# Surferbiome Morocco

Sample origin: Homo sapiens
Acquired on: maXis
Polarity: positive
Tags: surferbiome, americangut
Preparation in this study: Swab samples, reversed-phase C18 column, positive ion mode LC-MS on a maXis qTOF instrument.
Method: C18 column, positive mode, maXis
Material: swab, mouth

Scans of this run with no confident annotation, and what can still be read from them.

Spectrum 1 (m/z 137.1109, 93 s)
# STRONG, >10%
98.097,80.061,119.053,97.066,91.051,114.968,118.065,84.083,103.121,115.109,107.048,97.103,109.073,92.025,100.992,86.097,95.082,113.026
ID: By mass alone: 84.083 C5H10N+. Commonly read as 84.083 (lysine or pipecolate immonium), though other structures fit.

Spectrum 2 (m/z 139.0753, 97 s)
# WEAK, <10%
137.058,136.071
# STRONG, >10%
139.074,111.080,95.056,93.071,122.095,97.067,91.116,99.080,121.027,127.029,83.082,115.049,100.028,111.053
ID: Mass differences fit CO to 111.080. By mass alone: 97.067 C6H9O+, 93.071 C7H9+.

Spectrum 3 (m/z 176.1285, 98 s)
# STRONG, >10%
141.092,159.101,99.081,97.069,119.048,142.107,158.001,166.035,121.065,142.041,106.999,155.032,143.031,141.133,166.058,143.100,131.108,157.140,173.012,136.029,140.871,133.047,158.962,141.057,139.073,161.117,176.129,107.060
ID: Best ion formula, uncertain: C8H18NO3+. Much of the strong signal is not assigned to this ion.

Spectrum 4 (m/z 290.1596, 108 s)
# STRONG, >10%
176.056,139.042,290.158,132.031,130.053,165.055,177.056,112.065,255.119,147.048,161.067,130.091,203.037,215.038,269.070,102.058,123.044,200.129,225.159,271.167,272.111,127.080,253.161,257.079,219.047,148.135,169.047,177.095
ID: By mass alone: 148.135 C7H18NO2+.

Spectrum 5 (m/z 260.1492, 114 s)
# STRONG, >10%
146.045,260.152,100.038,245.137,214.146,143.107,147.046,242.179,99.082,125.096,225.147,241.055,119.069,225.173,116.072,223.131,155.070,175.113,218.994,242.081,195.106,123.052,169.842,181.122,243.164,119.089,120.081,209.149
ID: Best ion formula, uncertain: C12H22NO5+. A better scan would help confirm this.

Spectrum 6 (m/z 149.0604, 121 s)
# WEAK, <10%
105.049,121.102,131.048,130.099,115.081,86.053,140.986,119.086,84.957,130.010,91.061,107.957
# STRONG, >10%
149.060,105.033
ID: Likely formula C9H8O2 ([M+H]+, ion C9H9O2+).

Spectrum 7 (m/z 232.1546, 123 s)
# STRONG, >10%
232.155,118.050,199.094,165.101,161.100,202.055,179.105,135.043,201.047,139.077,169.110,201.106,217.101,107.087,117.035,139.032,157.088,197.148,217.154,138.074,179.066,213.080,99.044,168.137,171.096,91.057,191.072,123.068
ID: Best ion formula, uncertain: C11H22NO4+. A better scan would help confirm this.

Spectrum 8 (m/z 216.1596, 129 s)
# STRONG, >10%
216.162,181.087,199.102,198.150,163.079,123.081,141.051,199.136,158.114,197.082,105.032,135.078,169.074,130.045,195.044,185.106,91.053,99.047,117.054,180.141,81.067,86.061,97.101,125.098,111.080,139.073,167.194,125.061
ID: Best ion formula, uncertain: C11H22NO3+.

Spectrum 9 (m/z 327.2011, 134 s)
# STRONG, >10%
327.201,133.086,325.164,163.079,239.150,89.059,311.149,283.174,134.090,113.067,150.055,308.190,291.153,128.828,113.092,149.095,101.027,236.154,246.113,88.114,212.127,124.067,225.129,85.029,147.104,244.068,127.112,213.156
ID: Best ion formula, uncertain: C14H31O8+. A better scan would help confirm this.

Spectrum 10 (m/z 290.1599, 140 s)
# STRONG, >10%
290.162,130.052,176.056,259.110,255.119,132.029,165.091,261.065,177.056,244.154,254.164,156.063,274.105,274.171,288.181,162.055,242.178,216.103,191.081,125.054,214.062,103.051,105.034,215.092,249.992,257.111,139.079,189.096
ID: Best ion formula, uncertain: C13H24NO6+. This spectrum alone may not be enough to confirm it. Much of the strong signal is not assigned to this ion.

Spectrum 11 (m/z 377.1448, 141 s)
# WEAK, <10%
197.118,98.010,307.197,333.135,375.192,152.053,198.003,86.095 [C5H12N+],163.120 [C5H15N4O2+],285.131,177.116 [C9H13N4+],234.142,360.205,375.251,280.128,125.097 [C8H13O+],235.056,179.066
# STRONG, >10%
377.146 [C17H21N4O6+ precursor],243.088,244.090,233.077 [C8H13N2O6+],209.079 [C6H13N2O6+],109.063 [C2H9N2O3+],198.064,375.161,132.104 [C6H14NO2+],235.108
ID: [M+H]+ of C17H20N4O6; a weak lead is Riboflavin, Cc1cc2nc3c(=O)[nH]c(=O)nc-3n(CC(O)C(O)C(O)CO)c2cc1C or something close to it. A better scan would help confirm this.
Candidates for C17H20N4O6 [M+H]+, with the chance of each: Riboflavin, Cc1cc2nc3c(=O)[nH]c(=O)nc-3n(CC(O)C(O)C(O)CO)c2cc1C: 0.34; Cc1ccc2c(nc3c(=O)[nH]c(=O)nc-3n2CC(O)C(O)C(O)CO)c1C: 0.07; not listed: 0.59

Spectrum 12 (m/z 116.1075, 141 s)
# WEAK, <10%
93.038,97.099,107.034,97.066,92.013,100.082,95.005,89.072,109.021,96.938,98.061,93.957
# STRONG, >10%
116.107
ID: Best ion formula, uncertain: C6H14NO+.

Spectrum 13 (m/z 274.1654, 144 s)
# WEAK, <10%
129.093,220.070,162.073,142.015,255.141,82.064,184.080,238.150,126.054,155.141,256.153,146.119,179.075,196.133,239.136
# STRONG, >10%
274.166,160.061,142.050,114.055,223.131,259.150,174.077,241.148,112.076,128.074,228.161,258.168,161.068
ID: Best ion formula, uncertain: C13H24NO5+. A better scan would help confirm this.

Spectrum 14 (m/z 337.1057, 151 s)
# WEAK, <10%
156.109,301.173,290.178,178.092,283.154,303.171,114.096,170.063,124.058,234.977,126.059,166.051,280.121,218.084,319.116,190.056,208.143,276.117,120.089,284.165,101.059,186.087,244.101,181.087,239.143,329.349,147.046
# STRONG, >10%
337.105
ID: Composition C18H18NaO5+; not identified further. This ion alone may not settle the call.

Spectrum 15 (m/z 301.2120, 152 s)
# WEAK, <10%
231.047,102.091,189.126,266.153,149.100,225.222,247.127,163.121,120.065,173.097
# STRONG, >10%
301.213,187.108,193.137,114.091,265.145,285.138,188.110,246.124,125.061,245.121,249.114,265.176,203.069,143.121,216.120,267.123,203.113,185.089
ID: By mass alone: 120.065 C4H10NO3+.

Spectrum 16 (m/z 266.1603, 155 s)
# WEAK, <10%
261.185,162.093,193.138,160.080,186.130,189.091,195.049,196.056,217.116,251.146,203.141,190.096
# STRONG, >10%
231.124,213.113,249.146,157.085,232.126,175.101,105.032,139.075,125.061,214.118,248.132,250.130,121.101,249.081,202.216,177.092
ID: Mass differences fit H2O + NH3 to 231.124.

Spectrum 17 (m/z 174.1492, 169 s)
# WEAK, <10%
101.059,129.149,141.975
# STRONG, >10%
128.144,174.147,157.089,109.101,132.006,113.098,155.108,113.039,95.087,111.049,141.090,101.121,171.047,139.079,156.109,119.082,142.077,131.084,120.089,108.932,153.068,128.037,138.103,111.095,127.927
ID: Candidate ion formulas, none certain: C9H20NO2+, score 0.23. Mass differences fit CH2O2 to 128.144. By mass alone: 128.144 C8H18N+.

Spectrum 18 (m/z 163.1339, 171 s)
# WEAK, <10%
100.897,122.049,142.053,145.100,146.107,80.006,83.085 [C6H11+ (C2H8O3 lost)],91.053,105.033,145.014,151.072,108.080,157.028,137.095,133.013,127.038,151.109
# STRONG, >10%
107.071 [C4H11O3+ (C4H8 lost)],163.134 [C8H19O3+ precursor],89.061 [C4H9O2+ (C4H10O lost)],101.096 [C6H13O+ (C2H6O2 lost)],160.079,145.125 [C8H17O2+ (H2O lost)],90.064,123.044,156.188,128.060,139.978
ID: Likely formula C8H18O3 ([M+H]+, ion C8H19O3+).

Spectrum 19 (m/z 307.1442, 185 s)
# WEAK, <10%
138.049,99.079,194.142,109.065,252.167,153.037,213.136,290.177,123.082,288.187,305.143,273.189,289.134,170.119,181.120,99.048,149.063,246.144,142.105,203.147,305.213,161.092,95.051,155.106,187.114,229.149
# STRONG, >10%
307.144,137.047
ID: Mass differences fit H2O to 289.134. By mass alone: 161.092 C6H13N2O3+.
